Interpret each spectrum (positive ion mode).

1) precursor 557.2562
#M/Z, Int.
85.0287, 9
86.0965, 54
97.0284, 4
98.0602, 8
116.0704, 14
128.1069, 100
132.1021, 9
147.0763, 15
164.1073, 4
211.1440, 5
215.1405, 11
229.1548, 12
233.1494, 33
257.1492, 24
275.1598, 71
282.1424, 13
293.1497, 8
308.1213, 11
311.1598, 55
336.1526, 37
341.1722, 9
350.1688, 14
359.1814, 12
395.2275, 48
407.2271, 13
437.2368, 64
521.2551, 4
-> Losses from the precursor: C12H20O10 to 233.1494. Fragments with one fitting formula: 116.0704 C5H10NO2+, 86.0965 C5H12N+, 85.0287 C4H5O2+. Often a marker: 86.0965 (leucine or isoleucine immonium); isomers are possible. Formula: undetermined. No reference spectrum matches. RT = 1.5 min

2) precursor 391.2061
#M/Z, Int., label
81.0336, 5, C5H5O+
86.0964, 9, C5H12N+
116.0705, 25, C5H10NO2+
120.0807, 11, C8H10N+
128.1069, 13, C7H14NO+
130.0499, 8, C5H8NO3+
147.0764, 26, C5H11N2O3+
149.0233, 10, C8H5O3+
164.1070, 18, C10H14NO+
170.0812, 6, C8H12NO3+
194.0815, 6, C10H12NO3+ loss of C7H19NO5
194.1176, 6, C11H16NO2+ loss of C6H15NO6
210.1128, 5, C11H16NO3+ loss of C6H15NO5
212.1280, 9, C11H18NO3+ loss of C6H13NO5
217.1339, 9, 
227.1025, 5, C10H15N2O4+ loss of C7H16O4
229.1545, 15, C11H21N2O3+ loss of C6H10O5
230.1387, 44, C11H20NO4+ loss of C6H11NO4
242.1027, 4, C11H16NO5+ loss of C6H15NO3
244.1290, 46, 
245.1280, 7, C14H17N2O2+ loss of C3H14O6
271.1650, 8, C13H23N2O4+ loss of C4H8O4
307.1644, 100, C16H23N2O4+ loss of CH8O4
337.1750, 8, C17H25N2O5+ loss of 3 H2O
355.1863, 71, C17H27N2O6+ loss of 2 H2O
373.1965, 15, C17H29N2O7+ loss of H2O
-> Likely formula C17H30N2O8 ([M+H]+, ion C17H31N2O8+). This scan alone may not settle the call. (p = 0.91). RT = 1.5 min.
Possible structures for C17H30N2O8 [M+H]+ (probability): CC(C)CC(NCC(=O)C(O)C(O)C(O)CO)C(=O)N1CCCC1C(=O)O (in silico) 0.13 | none of these 0.87

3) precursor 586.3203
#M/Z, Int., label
86.0964, 22, C5H12N+
101.0710, 5, C4H9N2O+
105.0658, 20, C3H9N2O2+
141.1021, 9, C7H13N2O+
169.0970, 17, C8H13N2O2+
181.0607, 10, C8H9N2O3+
183.1492, 87, C10H19N2O+
199.0716, 8, 
203.1387, 12, C9H19N2O3+
211.1441, 54, C11H19N2O2+
216.0980, 50, 
282.1811, 8, C14H24N3O3+
287.1344, 20, 
300.1910, 100, 
367.1613, 5, C16H23N4O6+
371.2285, 26, 
497.2727, 6, C22H37N6O7+ loss of C3H7NO2
-> Likely formula C25H43N7O9 ([M+H]+, ion C25H44N7O9+). (p = 0.77). RT = 1.5 min

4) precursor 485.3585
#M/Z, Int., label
84.0444, 4, C4H6NO+
84.0808, 6, C5H10N+
86.0964, 5, C5H12N+
101.0709, 5, C4H9N2O+
102.0913, 100, C5H12NO+
123.1167, 10, C9H15+
128.1070, 5, C7H14NO+
184.1694, 5, C11H22NO+
187.1075, 4, C8H15N2O3+
229.1546, 6, C11H21N2O3+
244.1286, 10, 
302.1953, 16, C15H28NO5+ loss of C11H21NO
485.3578, 90, C26H49N2O6+ (precursor)
-> Tentatively CC1(C)CC(OC(=O)CCC(=O)OC2CC(C)(C)N(CCO)C(C)(C)C2)CC(C)(C)N1CCO (C26H48N2O6, [M+H]+). (p = 0.69). RT = 1.5 min.
Possible structures for C26H48N2O6 [M+H]+ (probability): CC1(C)CC(OC(=O)CCC(=O)OC2CC(C)(C)N(CCO)C(C)(C)C2)CC(C)(C)N1CCO 0.69 | CCON1C(C)(C)CC(OC(=O)CCC(=O)OC2CC(C)(C)N(OCC)C(C)(C)C2)CC1(C)C 0.04 | none of these 0.27

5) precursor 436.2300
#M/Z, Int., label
84.0445, 14, C4H6NO+
85.0286, 5, C4H5O2+
86.0965, 28, C5H12N+
126.0551, 5, C6H8NO2+
128.1069, 69, C7H14NO+
144.0655, 72, C6H10NO3+
155.1179, 8, C8H15N2O+
161.0920, 100, C6H13N2O3+
164.1070, 6, C10H14NO+
186.0755, 6, C8H12NO4+
194.1164, 6, C11H16NO2+
203.1029, 6, C8H15N2O4+
212.1284, 11, C11H18NO3+
222.0759, 4, C11H12NO4+
230.1384, 10, C11H20NO4+
253.1544, 22, C13H21N2O3+ loss of C5H13NO6
257.1494, 9, C12H21N2O4+ loss of C6H13NO5
266.1496, 8, 
274.1756, 24, C12H24N3O4+ loss of C6H10O5
281.1492, 7, 
298.1753, 7, C14H24N3O4+ loss of C4H10O5
299.1594, 8, C14H23N2O5+ loss of C4H11NO4
316.1863, 50, C14H26N3O5+ loss of C4H8O4
352.1872, 14, C17H26N3O5+ loss of CH8O4
382.1968, 6, C18H28N3O6+ loss of 3 H2O
400.2081, 9, C18H30N3O7+ loss of 2 H2O
-> Tentative composition C18H34N3O9+. (p = 0.63). RT = 1.5 min

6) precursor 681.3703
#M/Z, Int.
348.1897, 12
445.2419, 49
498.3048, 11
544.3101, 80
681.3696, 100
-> Tentative composition C32H50N8NaO7+. (p = 0.61). RT = 1.6 min.
Possible structures for C32H50N8O7 [M+Na]+ (probability): CCC(C)C(N)C(=O)N1CCCC1C(=O)N1CCCC1C(=O)N1CCCC1C(=O)NC(C(=O)NC(Cc1cnc[nH]1)C(=O)O)C(C)C (in silico) 0.08 | CC(C)CC(N)C(=O)N1CCCC1C(=O)N1CCCC1C(=O)N1CCCC1C(=O)NC(C(=O)NC(Cc1cnc[nH]1)C(=O)O)C(C)C (in silico) 0.06 | none of these 0.86

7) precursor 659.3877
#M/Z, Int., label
86.0964, 27, C5H12N+
98.0600, 23, C5H8NO+
110.0712, 20, C5H8N3+
126.0549, 28, C6H8NO2+
156.0767, 78, C6H10N3O2+
167.1178, 9, C9H15N2O+
169.1333, 7, C9H17N2O+
183.1491, 38, C10H19N2O+
195.1127, 23, C10H15N2O2+
211.1440, 25, C11H19N2O2+
215.1390, 14, C10H19N2O3+
255.1449, 9, 
265.1288, 4, 
266.1858, 4, C14H24N3O2+
290.1852, 6, C16H24N3O2+
294.1803, 20, C15H24N3O3+
308.1960, 8, C16H26N3O3+
312.1909, 36, 
352.1979, 23, C16H26N5O4+
363.2384, 5, 
391.2339, 10, 
409.2447, 4, 
431.2404, 4, 
449.2504, 100, 
504.3176, 8, 
546.3030, 29, C26H40N7O6+ loss of C6H11NO
641.3762, 7, C32H49N8O6+ loss of H2O
659.3875, 83, C32H51N8O7+ (precursor)
-> Likely formula C32H50N8O7 ([M+H]+, ion C32H51N8O7+). (p = 0.85). RT = 1.6 min.
Possible structures for C32H50N8O7 [M+H]+ (probability): CC(C)CC(N)C(=O)N1CCCC1C(=O)N1CCCC1C(=O)N1CCCC1C(=O)NC(C(=O)NC(Cc1cnc[nH]1)C(=O)O)C(C)C (in silico) 0.08 | CCC(C)C(N)C(=O)N1CCCC1C(=O)N1CCCC1C(=O)N1CCCC1C(=O)NC(C(=O)NC(Cc1cnc[nH]1)C(=O)O)C(C)C (in silico) 0.04 | none of these 0.88

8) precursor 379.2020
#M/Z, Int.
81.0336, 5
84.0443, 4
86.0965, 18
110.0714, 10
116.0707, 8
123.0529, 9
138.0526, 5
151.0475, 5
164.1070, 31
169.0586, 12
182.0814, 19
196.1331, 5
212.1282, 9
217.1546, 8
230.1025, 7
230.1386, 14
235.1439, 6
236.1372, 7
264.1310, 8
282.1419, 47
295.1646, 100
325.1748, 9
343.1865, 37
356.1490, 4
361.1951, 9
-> Fragments with one fitting formula: 116.0707 C5H10NO2+, 86.0965 C5H12N+. Often a marker: 86.0965 (leucine or isoleucine immonium); isomers are possible. Formula: undetermined. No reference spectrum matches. RT = 1.6 min

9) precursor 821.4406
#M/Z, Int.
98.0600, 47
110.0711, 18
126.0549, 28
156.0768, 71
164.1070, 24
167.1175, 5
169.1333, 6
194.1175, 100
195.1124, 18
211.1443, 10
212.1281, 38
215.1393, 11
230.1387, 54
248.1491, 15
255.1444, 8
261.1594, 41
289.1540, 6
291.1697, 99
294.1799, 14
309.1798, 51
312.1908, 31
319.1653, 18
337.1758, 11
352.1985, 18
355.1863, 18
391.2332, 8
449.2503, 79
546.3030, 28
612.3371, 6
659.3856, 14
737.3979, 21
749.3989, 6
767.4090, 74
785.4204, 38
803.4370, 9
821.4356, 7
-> Losses from the precursor: 2 H2O to 785.4204, 3 H2O to 767.4090, C6H10O5 to 659.3856. Formula: undetermined. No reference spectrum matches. RT = 1.6 min

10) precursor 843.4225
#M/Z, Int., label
91.9271, 2, 
171.9598, 1, 
332.1606, 3, 
386.1698, 7, 
388.1871, 2, 
431.2221, 10, 
445.2420, 14, 
485.2381, 24, 
487.2534, 7, 
498.3068, 3, 
544.3100, 23, 
586.3221, 18, 
622.2966, 12, 
670.3419, 8, 
681.3698, 13, C32H50N8NaO7+ loss of C6H10O5
688.3466, 2, 
706.3666, 13, 
723.3848, 21, 
807.4042, 9, 
825.4135, 2, C38H58N8NaO11+ loss of H2O
843.4219, 100, C38H60N8NaO12+ (precursor)
-> Tentative composition C38H60N8NaO12+. (p = 0.51). RT = 1.6 min

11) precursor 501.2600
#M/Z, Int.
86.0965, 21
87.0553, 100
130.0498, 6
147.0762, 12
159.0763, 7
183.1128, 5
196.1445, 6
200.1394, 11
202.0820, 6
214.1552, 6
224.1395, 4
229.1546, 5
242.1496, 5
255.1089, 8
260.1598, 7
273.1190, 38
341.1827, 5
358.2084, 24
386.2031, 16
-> Fragments with one fitting formula: 130.0498 C5H8NO3+, 87.0553 C3H7N2O+, 86.0965 C5H12N+. Often a marker: 86.0965 (leucine or isoleucine immonium); isomers are possible. Formula candidates: C27H37N2O7+ (score 0.12, explains 100%). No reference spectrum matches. RT = 1.6 min

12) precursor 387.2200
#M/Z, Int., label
84.0445, 7, C4H6NO+
86.0965, 27, C5H12N+
110.0711, 11, C5H8N3+
116.0706, 6, C5H10NO2+
143.1183, 13, C7H15N2O+
156.0766, 15, C6H10N3O2+
157.0972, 17, C7H13N2O2+
171.1129, 6, C8H15N2O2+
173.1283, 6, C8H17N2O2+
183.1133, 12, C9H15N2O2+
183.1488, 7, C10H19N2O+
185.0927, 17, C8H13N2O3+
187.1079, 7, C8H15N2O3+
199.1081, 7, C9H15N2O3+ loss of C8H16N2O3
200.1391, 6, C9H18N3O2+ loss of C8H13NO4
203.1390, 6, C9H19N2O3+ loss of C8H12N2O3
217.1184, 67, C9H17N2O4+ loss of C8H14N2O2
229.1546, 100, C11H21N2O3+ loss of C6H10N2O3
256.1294, 10, C11H18N3O4+ loss of C6H13NO2
-> Likely formula C17H30N4O6 ([M+H]+, ion C17H31N4O6+). (p = 0.72). RT = 1.6 min

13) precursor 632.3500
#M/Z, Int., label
86.0966, 5, C5H12N+
130.0497, 4, C5H8NO3+
147.0763, 20, C5H11N2O3+
164.1073, 6, C10H14NO+
194.1176, 14, C11H16NO2+
212.1283, 9, C11H18NO3+
227.1024, 7, C10H15N2O4+
230.1387, 31, 
244.1290, 100, C10H18N3O4+
248.1493, 7, 
277.1906, 11, C16H25N2O2+
279.2064, 4, C16H27N2O2+
305.1853, 5, C17H25N2O3+
307.2011, 22, C17H27N2O3+
325.2118, 7, C17H29N2O4+
335.1962, 15, C18H27N2O4+
-> Likely formula C28H49N5O11 ([M+H]+, ion C28H50N5O11+). (p = 0.86). RT = 1.6 min

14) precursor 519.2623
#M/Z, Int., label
84.0445, 16, C4H6NO+
86.0965, 23, C5H12N+
101.0710, 6, C4H9N2O+
110.0711, 14, C5H8N3+
116.0706, 100, C5H10NO2+
120.0810, 6, C8H10N+
126.0547, 13, C6H8NO2+
147.0764, 13, C5H11N2O3+
156.0769, 17, C6H10N3O2+
162.0550, 6, C9H8NO2+
164.1068, 13, C10H14NO+
179.0815, 24, C9H11N2O2+
192.0650, 36, C10H10NO3+
197.1284, 21, C10H17N2O2+
207.0761, 6, C10H11N2O3+
212.1276, 6, C11H18NO3+
220.0606, 30, C11H10NO4+
225.1237, 6, C11H17N2O3+
227.1022, 15, C10H15N2O4+
228.0865, 11, C10H14NO5+
244.1286, 20, C10H18N3O4+
275.1379, 23, C15H19N2O3+
292.1652, 35, C15H22N3O3+
302.1471, 7, 
305.1476, 11, 
320.1598, 26, 
322.1776, 28, 
323.1581, 6, 
332.1617, 7, 
333.1458, 11, 
340.1877, 34, C16H26N3O5+ loss of C6H13NO5
350.1715, 59, C19H26O6+•
368.1814, 47, C17H26N3O6+ loss of C5H13NO4
435.2241, 37, 
483.2428, 6, C22H35N4O8+ loss of 2 H2O
501.2524, 16, C22H37N4O9+ loss of H2O
-> Tentative composition C22H39N4O10+. (p = 0.52). RT = 1.6 min.
Possible structures for C22H38N4O10 [M+H]+ (probability): CC(C)CC(NC(=O)C(CCC(N)=O)NCC(=O)C(O)C(O)C(O)CO)C(=O)N1CCCC1C(=O)O (in silico) 0.12 | none of these 0.88

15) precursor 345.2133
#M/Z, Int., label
83.0604, 14, C4H7N2+
84.0445, 16, C4H6NO+
86.0965, 89, C5H12N+
87.0554, 4, C3H7N2O+
101.0709, 5, C4H9N2O+
104.0706, 64, C4H10NO2+
116.0705, 14, C5H10NO2+
118.0865, 6, C5H12NO2+
129.0658, 8, C5H9N2O2+
141.0659, 7, C6H9N2O2+
141.1021, 14, C7H13N2O+
144.0658, 9, C6H10NO3+
155.1179, 24, C8H15N2O+ loss of C7H14N2O4
161.0920, 10, C6H13N2O3+ loss of C9H16N2O2
183.1129, 20, C9H15N2O2+ loss of C6H14N2O3
196.1444, 61, C10H18N3O+ loss of C5H11NO4
197.1284, 39, C10H17N2O2+ loss of C5H12N2O3
200.1393, 100, C9H18N3O2+ loss of C6H11NO3
214.1551, 21, C10H20N3O2+ loss of C5H9NO3
224.1395, 22, C11H18N3O2+ loss of C4H11NO3
225.1235, 6, C11H17N2O3+ loss of C4H12N2O2
228.1345, 19, C10H18N3O3+ loss of C5H11NO2
242.1491, 6, C11H20N3O3+ loss of C4H9NO2
311.1603, 5, 
327.2023, 23, C15H27N4O4+ loss of H2O
-> Likely formula C15H28N4O5 ([M+H]+, ion C15H29N4O5+). This scan alone may not settle the call. (p = 0.74). RT = 1.6 min

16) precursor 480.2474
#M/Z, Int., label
84.0444, 9, C4H6NO+
86.0966, 18, C5H12N+
116.0708, 10, C5H10NO2+
130.0499, 24, C5H8NO3+
136.0758, 100, C8H10NO+
143.1183, 14, C7H15N2O+
147.0764, 52, C5H11N2O3+
169.0977, 4, C8H13N2O2+
171.1127, 5, C8H15N2O2+
276.0866, 6, C14H14NO5+
293.1134, 5, C14H17N2O5+ loss of C8H17N3O2
310.1392, 35, C14H20N3O5+ loss of C8H14N2O2
-> Tentative composition C22H34N5O7+. This scan alone may not settle the call. (p = 0.62). RT = 1.6 min

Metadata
Organism: Zea mays, Bacillus subtilis
Instrument: Q-Exactive
Preparation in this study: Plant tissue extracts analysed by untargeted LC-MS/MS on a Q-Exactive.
Time: time point T1
Material: seed
Dataset: Corn Time Laps II
